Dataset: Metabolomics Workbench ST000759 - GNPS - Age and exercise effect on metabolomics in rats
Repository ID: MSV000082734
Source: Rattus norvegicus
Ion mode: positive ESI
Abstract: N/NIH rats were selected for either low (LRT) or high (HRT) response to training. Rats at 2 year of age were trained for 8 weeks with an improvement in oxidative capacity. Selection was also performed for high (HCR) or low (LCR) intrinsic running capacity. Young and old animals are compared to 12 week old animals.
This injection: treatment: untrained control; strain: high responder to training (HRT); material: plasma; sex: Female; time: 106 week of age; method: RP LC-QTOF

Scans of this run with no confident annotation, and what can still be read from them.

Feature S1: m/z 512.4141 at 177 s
strong (>30%): 512.415 [C26H58NO8+ precursor] 327.201 [C14H31O8+]
medium (5-30%): 495.392 [C26H55O8+ (loss of NH3)] 133.085
weak (<5%): 89.061 [C4H9O2+] 177.111 239.150 [C10H23O6+]
Annotation: Tentative composition C26H58NO8+. The call may need more than this one scan. (p = 0.59).
Candidates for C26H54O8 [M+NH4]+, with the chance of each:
  Dodecylheptaglycol, CCCCCCCCCCCCOCCOCCOCCOCCOCCOCCOCCO (0.33)
  none of these (0.67)

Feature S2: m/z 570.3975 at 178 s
strong (>30%): 377.340 [C25H45O2+] 570.397 [C31H56NO8+ precursor]
medium (5-30%): 517.351 [C31H49O6+ (loss of 2 H2O + NH3)] 553.368 401.338
Annotation: [M+NH4]+ of C31H52O8; a weak lead is CCCCCCCCCCCCCCCCCCCc1cc(O)cc(OC2OC(C(=O)O)C(O)C(O)C2O)c1 or something close to it. (p = 0.70).
Candidates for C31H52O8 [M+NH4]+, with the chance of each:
  CCCCCCCCCCCCCCCCCCCc1cc(O)cc(OC2OC(C(=O)O)C(O)C(O)C2O)c1 (0.70)
  none of these (0.30)

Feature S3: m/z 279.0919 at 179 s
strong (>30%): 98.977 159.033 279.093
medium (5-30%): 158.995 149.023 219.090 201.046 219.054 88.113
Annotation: Likely metal adduct ion. (p = 0.62)

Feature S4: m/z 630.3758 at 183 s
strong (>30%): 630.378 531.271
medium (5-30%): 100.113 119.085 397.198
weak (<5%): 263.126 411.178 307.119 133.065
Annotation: Fragments with one fitting formula: 119.085 C9H11+, 100.113 C6H14N+.

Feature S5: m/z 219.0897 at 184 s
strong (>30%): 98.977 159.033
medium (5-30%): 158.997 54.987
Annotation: Likely metal adduct ion. (p = 0.71)

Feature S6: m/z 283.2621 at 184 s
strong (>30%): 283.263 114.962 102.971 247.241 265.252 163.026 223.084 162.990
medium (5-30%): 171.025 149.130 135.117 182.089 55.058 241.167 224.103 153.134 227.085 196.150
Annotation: Tentative composition C18H35O2+.

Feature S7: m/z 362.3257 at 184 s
strong (>30%): 327.290 [C20H39O3+ (loss of H2O + NH3)] 345.301 [C20H41O4+ (loss of NH3)]
medium (5-30%): 253.252 [C17H33O+] 362.326 [C20H44NO4+ precursor] 271.262
weak (<5%): 57.072 95.086 [C7H11+]
Annotation: Likely the lipid MG 17:0 (C20H40O4, [M+NH4]+). (p = 0.83)

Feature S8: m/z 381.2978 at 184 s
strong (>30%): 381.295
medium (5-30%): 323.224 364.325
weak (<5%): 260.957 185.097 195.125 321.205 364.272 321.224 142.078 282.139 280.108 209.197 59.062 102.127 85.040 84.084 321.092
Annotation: Ranked ion formulas (unconfirmed): C23H41O4+ (score 0.19, explains 28%).

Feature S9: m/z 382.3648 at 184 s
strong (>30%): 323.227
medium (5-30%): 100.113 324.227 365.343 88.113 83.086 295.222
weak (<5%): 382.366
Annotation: Tentative composition C24H48NO2+. Another ion of the same compound would help confirm this.

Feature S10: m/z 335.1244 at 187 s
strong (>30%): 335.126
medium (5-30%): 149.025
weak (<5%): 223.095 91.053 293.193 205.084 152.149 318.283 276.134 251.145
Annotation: Tentative composition C19H20NaO4+.

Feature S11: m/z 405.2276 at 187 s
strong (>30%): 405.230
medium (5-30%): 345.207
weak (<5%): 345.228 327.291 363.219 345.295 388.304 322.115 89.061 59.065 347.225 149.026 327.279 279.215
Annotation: Neutral losses: C2H2O to 363.219, C2H4O2 to 345.207.

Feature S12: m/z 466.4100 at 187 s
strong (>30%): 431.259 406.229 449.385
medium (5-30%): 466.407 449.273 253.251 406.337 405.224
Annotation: C25H56NO6+; most likely C25H52O6 as [M+NH4]+. No structure assigned.

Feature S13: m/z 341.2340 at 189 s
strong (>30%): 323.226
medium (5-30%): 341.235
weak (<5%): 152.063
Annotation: Reads as calcium adduct ion (CaC18H37O3+). (p = 0.53)

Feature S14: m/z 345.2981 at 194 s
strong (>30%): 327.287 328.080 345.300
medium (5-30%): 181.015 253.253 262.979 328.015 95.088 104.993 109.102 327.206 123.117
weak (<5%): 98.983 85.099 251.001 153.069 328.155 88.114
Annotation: Tentative composition C20H41O4+. The call may need more than this one scan.

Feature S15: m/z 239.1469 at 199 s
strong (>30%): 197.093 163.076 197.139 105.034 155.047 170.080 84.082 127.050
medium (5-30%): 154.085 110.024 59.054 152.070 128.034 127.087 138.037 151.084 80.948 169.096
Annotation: No annotation.

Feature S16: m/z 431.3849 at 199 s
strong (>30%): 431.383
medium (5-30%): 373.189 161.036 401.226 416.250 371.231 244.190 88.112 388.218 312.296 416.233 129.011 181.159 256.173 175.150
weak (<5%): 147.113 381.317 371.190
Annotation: Fragments with one fitting formula: 147.113 C6H15N2O2+, 88.112 C5H14N+.

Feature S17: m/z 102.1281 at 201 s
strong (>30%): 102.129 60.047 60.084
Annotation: Tentative composition C6H16N+.

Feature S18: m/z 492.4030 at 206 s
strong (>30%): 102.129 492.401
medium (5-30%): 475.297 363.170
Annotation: Fragments with one fitting formula: 102.129 C6H16N+. Ranked ion formulas (unconfirmed): C30H54NO4+ (score 0.59, explains 45%). If right, neutral C30H53NO4, [M+H]+.

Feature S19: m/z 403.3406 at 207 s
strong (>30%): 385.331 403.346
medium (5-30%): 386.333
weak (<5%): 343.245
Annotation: Ranked ion formulas (unconfirmed): C23H47O5+ (score 0.80, explains 30%). If right, neutral C23H46O5, [M+H]+.

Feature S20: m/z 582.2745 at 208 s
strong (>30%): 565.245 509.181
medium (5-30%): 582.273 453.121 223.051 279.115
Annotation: Tentative composition C29H46NO7P2+.

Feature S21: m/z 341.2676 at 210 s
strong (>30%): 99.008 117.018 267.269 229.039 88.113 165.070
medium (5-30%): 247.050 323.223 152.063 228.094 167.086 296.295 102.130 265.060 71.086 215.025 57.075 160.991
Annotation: Tentative composition C20H37O4+.

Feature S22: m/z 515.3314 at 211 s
strong (>30%): 515.332 [C29H48NaO6+ precursor]
medium (5-30%): 471.343 [C28H48NaO4+ (loss of CO2)] 453.333 [C28H46NaO3+ (loss of CH2O3)] 480.374
weak (<5%): 417.254 318.325 455.305 336.334 413.266 [C24H38NaO4+] 414.267 125.107 231.099 [C12H16NaO3+] 354.355 457.281 420.359 459.203 455.235 100.111
Annotation: Tentative composition C29H48NaO6+. A better scan would help confirm this. (p = 0.69)

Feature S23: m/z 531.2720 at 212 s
strong (>30%): 531.273 [C33H39O6+ precursor] 119.086 [C9H11+]
medium (5-30%): 133.065 [C9H9O+] 397.203 [C24H29O5+]
weak (<5%): 411.177 307.119 [C16H19O6+] 235.147 243.101 [C15H15O3+] 263.123 135.081 [C9H11O+] 529.571
Annotation: Tentative composition C33H39O6+. Another ion of the same compound would help confirm this. (p = 0.59)

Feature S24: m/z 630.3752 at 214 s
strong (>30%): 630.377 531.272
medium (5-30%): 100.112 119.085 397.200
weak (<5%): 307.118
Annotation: Ranked ion formulas (unconfirmed): C32H57NO9P+ (score 0.56, explains 72%). If C32H57NO9P+: fragment formulas: 531.272 C26H44O9P+, 397.200 C17H34O8P+, 119.085 C9H11+, 100.112 C6H14N+.

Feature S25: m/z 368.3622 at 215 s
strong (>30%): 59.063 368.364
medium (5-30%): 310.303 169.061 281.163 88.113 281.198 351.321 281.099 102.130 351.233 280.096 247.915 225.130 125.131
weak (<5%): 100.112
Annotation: Fragments with one fitting formula: 88.113 C5H14N+.
